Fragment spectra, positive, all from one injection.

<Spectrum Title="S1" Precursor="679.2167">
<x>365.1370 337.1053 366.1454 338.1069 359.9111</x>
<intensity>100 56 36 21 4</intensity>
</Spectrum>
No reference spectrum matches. Ranked ion formulas (unconfirmed): C27H39N2O18+ (80% of fragment height). RT = 1.9 min

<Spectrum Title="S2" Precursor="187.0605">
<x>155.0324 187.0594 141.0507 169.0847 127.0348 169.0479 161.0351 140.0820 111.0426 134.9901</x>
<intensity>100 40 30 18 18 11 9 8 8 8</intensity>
<label>"C7H7O4+ (loss of CH4O)" "precursor" "" "" "" "C8H9O4+ (loss of H2O)" "" "" "C6H7O2+ (loss of C2H4O3)" ""</label>
</Spectrum>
Likely formula C8H10O5 ([M+H]+, ion C8H11O5+). This scan alone may not settle the call. RT = 2.2 min.
Candidates for C8H10O5 [M+H]+, with the chance of each: 5,6-dimethoxybenzene-1,2,4-triol, COc1c(O)cc(O)c(O)c1OC: 7%; 3,6-dimethoxybenzene-1,2,4-triol, COc1cc(O)c(OC)c(O)c1O (in silico): 7%; 2,4-dimethoxybenzene-1,3,5-triol, COc1c(O)cc(O)c(OC)c1O: 4%; 4R-Talactone B, COC(=O)CC1=C(O)C(=O)OC1C: 4%; something else: 78%

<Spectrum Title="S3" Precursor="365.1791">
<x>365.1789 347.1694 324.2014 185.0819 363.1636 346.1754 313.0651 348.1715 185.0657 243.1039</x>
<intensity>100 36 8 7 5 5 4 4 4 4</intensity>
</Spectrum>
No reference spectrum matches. Ranked ion formulas (unconfirmed): C15H26N4NaO5+ (60% of fragment height). Precursor loses H2O to 347.1694. RT = 2.3 min

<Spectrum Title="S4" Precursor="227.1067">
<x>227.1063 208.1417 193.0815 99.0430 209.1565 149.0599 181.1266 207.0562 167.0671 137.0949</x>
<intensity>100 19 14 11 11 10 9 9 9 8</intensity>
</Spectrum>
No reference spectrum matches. Formula: undetermined. Precursor loses C6H6 to 149.0599. RT = 2.5 min

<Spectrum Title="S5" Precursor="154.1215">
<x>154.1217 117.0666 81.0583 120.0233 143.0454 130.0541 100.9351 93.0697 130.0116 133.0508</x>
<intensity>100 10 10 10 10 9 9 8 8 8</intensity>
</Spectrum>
Ion formula C9H16NO+; adduct and structure open. May be an in-source fragment. RT = 2.5 min

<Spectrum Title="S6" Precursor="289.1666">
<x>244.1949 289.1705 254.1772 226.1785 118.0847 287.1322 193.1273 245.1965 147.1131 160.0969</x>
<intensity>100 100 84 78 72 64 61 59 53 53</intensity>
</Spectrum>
Ion formula probably C14H25O6+. This scan alone may not settle the call. Some main peaks are unassigned, so the spectrum may be mixed. RT = 2.6 min

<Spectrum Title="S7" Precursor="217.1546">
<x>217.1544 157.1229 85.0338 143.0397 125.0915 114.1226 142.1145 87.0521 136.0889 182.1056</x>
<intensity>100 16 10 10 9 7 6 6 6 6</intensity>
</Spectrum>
Ion formula probably C10H21N2O3+. This scan alone may not settle the call. RT = 2.7 min

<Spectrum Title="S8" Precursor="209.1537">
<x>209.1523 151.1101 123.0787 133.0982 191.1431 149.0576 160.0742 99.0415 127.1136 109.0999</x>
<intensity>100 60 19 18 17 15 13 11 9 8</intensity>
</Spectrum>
Ion formula C13H21O2+; adduct and structure open. RT = 2.8 min

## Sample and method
Organism: Homo sapiens
Mass spectrometer: maXis
Material: skin
Clinical group: healthy
Study: DrugMetabolism
